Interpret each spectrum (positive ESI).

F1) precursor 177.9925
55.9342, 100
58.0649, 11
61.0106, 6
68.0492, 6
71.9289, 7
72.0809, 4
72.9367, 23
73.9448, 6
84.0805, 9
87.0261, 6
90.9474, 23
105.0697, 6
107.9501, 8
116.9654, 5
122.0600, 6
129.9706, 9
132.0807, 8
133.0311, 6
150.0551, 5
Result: Reads as inorganic or metal-containing ion. RT = 1.2 min

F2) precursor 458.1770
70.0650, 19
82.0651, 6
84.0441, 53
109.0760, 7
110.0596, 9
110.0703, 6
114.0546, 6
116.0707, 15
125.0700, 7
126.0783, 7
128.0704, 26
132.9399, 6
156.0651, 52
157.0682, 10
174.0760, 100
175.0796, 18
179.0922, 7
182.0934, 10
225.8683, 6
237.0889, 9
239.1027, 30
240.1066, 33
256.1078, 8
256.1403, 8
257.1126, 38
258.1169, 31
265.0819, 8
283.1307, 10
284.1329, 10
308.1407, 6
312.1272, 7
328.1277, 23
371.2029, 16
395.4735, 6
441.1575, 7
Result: Tentative composition C19H28N3O10+. This ion alone may not settle the call. RT = 1.2 min.
Peak assignments: 70.0650 C4H8N+; 82.0651 C5H8N+; 84.0441 C4H6NO+; 109.0760 C6H9N2+; 110.0596 C6H8NO+; 110.0703 C5H8N3+; 114.0546 C5H8NO2+; 116.0707 C5H10NO2+; 125.0700 C6H9N2O+; 128.0704 C6H10NO2+; 156.0651 C7H10NO3+; 174.0760 C7H12NO4+; 182.0934 C10H14O3+•; 239.1027 C11H15N2O4+; 240.1066 C8H18NO7+; 257.1126 C11H17N2O5+; 265.0819 C12H13N2O5+; 284.1329 C10H22NO8+; 328.1277 C17H18N3O4+

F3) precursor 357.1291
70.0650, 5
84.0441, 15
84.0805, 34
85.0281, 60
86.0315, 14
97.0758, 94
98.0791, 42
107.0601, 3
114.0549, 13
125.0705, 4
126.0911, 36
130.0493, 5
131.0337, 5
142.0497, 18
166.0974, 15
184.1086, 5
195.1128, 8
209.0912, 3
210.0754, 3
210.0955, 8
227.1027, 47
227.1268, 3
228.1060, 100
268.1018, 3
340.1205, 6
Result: Small ions: 166.0974 C8H12N3O+, 142.0497 C6H8NO3+, 126.0911 C7H12NO+, 114.0549 C5H8NO2+, 97.0758 C5H9N2+, 85.0281 C4H5O2+, 84.0805 C5H10N+, 84.0441 C4H6NO+, 70.0650 C4H8N+. RT = 1.2 min

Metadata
Species: Amycolatopsis japonicum
Acquired on: Orbitrap ID-X
Preparation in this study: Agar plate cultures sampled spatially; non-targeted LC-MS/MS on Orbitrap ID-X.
Setting: agar plate
Study: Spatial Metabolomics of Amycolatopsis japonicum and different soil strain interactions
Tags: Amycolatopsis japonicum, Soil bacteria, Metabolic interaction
